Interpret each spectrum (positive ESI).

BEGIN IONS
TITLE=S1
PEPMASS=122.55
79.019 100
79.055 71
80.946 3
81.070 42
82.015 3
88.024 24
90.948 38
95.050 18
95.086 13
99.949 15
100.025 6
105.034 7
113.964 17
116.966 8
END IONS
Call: No formula scored well. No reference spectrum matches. Observed at 5.9 min.

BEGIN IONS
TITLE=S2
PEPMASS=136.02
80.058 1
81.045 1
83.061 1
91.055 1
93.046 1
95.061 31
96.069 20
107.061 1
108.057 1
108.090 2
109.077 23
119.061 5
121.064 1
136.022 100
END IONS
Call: No formula scored well. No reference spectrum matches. Observed at 9.3 min.

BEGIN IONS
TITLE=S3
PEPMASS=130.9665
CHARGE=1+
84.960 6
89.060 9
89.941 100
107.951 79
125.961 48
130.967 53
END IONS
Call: Reads as inorganic or metal-containing ion. Observed at 4.5 min.

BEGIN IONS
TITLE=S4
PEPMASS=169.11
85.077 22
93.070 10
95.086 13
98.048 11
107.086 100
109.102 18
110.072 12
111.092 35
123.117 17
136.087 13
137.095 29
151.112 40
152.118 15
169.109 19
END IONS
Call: Low-mass fragments fit 136.087 C7H10N3+, 123.117 C9H15+, 111.092 C6H11N2+, 110.072 C5H8N3+, 109.102 C8H13+, 107.086 C8H11+, 95.086 C7H11+, 93.070 C7H9+, 85.077 C4H9N2+. No formula scored well. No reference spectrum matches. Observed at 9.2 min.

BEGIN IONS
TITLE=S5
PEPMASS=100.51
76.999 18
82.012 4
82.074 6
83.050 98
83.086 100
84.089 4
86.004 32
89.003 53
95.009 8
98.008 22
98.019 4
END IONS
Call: No formula scored well. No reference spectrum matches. Observed at 4.8 min.

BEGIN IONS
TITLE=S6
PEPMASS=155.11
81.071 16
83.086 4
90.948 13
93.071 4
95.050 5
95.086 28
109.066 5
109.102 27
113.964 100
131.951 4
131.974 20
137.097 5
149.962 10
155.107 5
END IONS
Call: No formula scored well. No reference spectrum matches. Observed at 6.5 min.

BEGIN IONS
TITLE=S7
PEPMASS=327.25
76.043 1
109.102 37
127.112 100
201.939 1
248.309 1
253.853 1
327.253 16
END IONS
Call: Low-mass fragments fit 109.102 C8H13+. No formula scored well. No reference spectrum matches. Observed at 9.2 min.

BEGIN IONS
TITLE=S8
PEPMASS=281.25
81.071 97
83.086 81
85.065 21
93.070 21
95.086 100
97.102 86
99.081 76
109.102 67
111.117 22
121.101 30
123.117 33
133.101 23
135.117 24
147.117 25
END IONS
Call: Low-mass fragments fit 109.102 C8H13+, 99.081 C6H11O+, 97.102 C7H13+, 95.086 C7H11+, 93.070 C7H9+, 85.065 C5H9O+, 83.086 C6H11+, 81.071 C6H9+. No formula scored well. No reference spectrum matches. Observed at 7.3 min.

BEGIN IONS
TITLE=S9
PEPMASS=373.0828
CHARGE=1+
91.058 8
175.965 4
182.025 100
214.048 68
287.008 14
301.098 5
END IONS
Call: No formula scored well. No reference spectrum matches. Observed at 4.7 min.

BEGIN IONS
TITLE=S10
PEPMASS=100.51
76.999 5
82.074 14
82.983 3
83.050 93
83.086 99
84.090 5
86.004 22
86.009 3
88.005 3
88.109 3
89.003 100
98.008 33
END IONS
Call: No formula scored well. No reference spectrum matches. Observed at 5.8 min.

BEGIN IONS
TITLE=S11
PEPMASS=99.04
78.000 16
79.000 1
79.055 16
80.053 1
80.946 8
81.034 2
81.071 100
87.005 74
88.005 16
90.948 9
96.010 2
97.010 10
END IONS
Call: No formula scored well. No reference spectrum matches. Observed at 4.2 min.

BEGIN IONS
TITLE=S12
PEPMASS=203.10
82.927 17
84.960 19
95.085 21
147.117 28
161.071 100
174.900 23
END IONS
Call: No formula scored well. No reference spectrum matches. Observed at 4.9 min.

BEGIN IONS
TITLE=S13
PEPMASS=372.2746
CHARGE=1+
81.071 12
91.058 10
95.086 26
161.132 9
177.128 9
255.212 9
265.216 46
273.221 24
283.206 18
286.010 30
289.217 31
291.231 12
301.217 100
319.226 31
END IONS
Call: Low-mass fragments fit 161.132 C12H17+, 95.086 C7H11+, 81.071 C6H9+. No formula scored well. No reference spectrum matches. Observed at 4.9 min.

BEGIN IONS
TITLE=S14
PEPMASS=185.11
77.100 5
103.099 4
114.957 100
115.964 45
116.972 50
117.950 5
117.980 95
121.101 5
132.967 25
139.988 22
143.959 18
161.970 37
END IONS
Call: Reads as inorganic or metal-containing ion. Observed at 8.3 min.

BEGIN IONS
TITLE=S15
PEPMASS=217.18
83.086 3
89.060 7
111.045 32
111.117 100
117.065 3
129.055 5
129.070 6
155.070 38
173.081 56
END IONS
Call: Low-mass fragments fit 111.117 C8H15+, 89.060 C4H9O2+. No formula scored well. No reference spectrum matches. Observed at 5.9 min.

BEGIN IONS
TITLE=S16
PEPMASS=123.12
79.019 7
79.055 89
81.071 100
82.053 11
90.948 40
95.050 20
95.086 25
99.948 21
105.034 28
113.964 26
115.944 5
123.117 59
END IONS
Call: No formula scored well. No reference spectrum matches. Observed at 7.1 min.

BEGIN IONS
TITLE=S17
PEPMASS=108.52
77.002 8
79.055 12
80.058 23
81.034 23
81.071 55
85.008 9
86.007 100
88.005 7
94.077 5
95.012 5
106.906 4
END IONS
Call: No formula scored well. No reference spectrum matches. Observed at 6.0 min.

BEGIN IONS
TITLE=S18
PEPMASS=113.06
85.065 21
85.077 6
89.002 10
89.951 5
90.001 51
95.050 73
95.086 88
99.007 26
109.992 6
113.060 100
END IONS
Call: Low-mass fragments fit 95.050 C6H7O+, 85.065 C5H9O+. No formula scored well. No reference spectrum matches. Observed at 7.0 min.

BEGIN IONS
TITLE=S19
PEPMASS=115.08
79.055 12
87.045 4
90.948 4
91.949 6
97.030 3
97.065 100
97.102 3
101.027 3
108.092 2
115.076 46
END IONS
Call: No formula scored well. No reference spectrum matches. Observed at 5.6 min.

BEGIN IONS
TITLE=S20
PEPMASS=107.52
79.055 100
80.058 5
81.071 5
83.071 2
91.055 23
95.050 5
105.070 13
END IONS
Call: No formula scored well. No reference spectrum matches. Observed at 7.9 min.

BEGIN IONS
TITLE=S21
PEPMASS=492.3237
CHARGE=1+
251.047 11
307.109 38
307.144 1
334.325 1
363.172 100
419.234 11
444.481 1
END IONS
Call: No formula scored well. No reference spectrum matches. Observed at 8.4 min.

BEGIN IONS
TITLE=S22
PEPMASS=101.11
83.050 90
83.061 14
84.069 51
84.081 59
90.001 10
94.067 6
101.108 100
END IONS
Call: No formula scored well. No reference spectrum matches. Observed at 9.0 min.

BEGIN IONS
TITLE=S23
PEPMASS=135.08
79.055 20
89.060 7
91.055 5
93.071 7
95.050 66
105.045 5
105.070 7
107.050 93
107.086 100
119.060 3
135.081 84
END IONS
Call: Low-mass fragments fit 107.086 C8H11+, 107.050 C7H7O+, 105.070 C8H9+, 105.045 C6H5N2+, 95.050 C6H7O+, 93.071 C7H9+, 79.055 C6H7+. No formula scored well. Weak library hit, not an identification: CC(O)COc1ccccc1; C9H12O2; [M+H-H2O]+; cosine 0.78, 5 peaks. Observed at 7.6 min.

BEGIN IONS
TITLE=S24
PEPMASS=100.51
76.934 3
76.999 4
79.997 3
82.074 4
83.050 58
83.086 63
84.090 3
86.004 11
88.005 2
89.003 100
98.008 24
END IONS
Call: No formula scored well. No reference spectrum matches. Observed at 6.2 min.

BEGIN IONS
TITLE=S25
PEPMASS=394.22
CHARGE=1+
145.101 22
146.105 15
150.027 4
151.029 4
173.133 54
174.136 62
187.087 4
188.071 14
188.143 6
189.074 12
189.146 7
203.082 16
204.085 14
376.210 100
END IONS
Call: Low-mass fragments fit 173.133 C13H17+, 145.101 C11H13+. No formula scored well. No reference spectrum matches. Observed at 4.3 min.

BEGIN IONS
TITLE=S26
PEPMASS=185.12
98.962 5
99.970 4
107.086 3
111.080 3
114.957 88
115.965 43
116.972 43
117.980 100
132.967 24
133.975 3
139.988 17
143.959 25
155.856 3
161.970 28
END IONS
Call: Reads as inorganic or metal-containing ion. Observed at 8.4 min.

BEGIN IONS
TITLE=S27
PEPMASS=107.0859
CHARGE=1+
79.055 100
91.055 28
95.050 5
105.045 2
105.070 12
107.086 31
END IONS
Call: Low-mass fragments fit 105.070 C8H9+, 91.055 C7H7+, 79.055 C6H7+. No formula scored well. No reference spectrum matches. Observed at 4.8 min.

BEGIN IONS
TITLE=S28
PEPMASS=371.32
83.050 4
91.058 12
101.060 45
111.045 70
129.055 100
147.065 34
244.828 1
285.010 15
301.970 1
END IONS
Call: Low-mass fragments fit 111.045 C6H7O2+, 101.060 C5H9O2+. No formula scored well. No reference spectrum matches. Observed at 8.9 min.

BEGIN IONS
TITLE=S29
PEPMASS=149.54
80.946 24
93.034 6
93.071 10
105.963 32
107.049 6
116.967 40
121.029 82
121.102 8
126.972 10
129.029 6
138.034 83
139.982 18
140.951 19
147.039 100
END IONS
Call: No formula scored well. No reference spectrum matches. Observed at 5.8 min.

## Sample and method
Instrument: Q Exactive
Material: mixture of 137 standard compounds
Dose: 100 nM
Run type: standard
Method: Q Exactive
Study: 137 Standarts QE No Background
